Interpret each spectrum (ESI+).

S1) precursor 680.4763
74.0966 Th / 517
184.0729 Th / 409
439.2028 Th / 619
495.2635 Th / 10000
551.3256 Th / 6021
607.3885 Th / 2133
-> Tentative composition C42H67NO4P+. tR 26.1 min.

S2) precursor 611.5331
57.0705 Th / 1201 C4H9+
70.0655 Th / 2676 C4H8N+
76.0396 Th / 798 C2H6NO2+
115.0863 Th / 10000 C5H11N2O+
116.0700 Th / 881 C5H10NO2+
237.2205 Th / 561 C16H29O+
333.2892 Th / 858 C21H37N2O+
351.2990 Th / 2228 C21H39N2O2+
352.2836 Th / 817 C21H38NO3+
369.3101 Th / 1207 C21H41N2O3+
415.2604 Th / 894
443.2585 Th / 1288
471.3238 Th / 2234
499.3272 Th / 3486
526.3777 Th / 534
527.3860 Th / 5679
555.3831 Th / 2451
-> [M+H]+ of C36H70N2O5; a weak lead is 5-amino-2-(9-undecanoyloxyicosanoylamino)pentanoic acid, CCCCCCCCCCCC(CCCCCCCC(=O)NC(CCCN)C(=O)O)OC(=O)CCCCCCCCCC or something close to it. Likely class: Carboxylic acids and derivatives. tR 26.1 min.

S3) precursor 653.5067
60.0449 Th / 1416 C2H6NO+
81.0700 Th / 753 C6H9+
83.0857 Th / 763 C6H11+
88.0394 Th / 778 C3H6NO2+
95.0856 Th / 854 C7H11+
97.1011 Th / 1595 C7H13+
106.0498 Th / 4873 C3H8NO3+
121.1008 Th / 749 C9H13+
135.1163 Th / 795 C10H15+
145.0601 Th / 10000 C5H9N2O3+
233.2252 Th / 2522 C17H29+
251.2359 Th / 3035 C17H31O+
280.2621 Th / 7158
298.2727 Th / 820 C18H36NO2+
308.2569 Th / 3789
326.2675 Th / 1354 C19H36NO3+
395.2885 Th / 3357
413.2995 Th / 2018 C22H41N2O5+
-> [M+H]+ of C37H68N2O7; a weak lead is CCCCCC=CCCCCCCCC(=O)OC(CCCCCCCC)CCCCCCCC(=O)NCC(=O)NC(CO)C(=O)O or something close to it. Likely class: Carboxylic acids and derivatives. tR 26.1 min.
Candidates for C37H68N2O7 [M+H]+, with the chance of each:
CC(C)CCCCCCCC=CCCC(=O)OC(CCCCCCCCCCCC(C)C)CC(=O)NCC(=O)NC(CO)C(=O)O, p=0.30
CCCCCC=CCCCCCCCC(=O)OC(CCCCCCCC)CCCCCCCC(=O)NCC(=O)NC(CO)C(=O)O, p=0.08
other, p=0.62

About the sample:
Sample origin: Maribacter aestuarii
Instrument: Q Exactive Plus
Preparation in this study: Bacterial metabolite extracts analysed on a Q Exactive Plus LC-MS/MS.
Setting: Wadden Sea isolate
Material: bacterial metabolite extract
Dataset: microbeMASST submission MPI Bremen
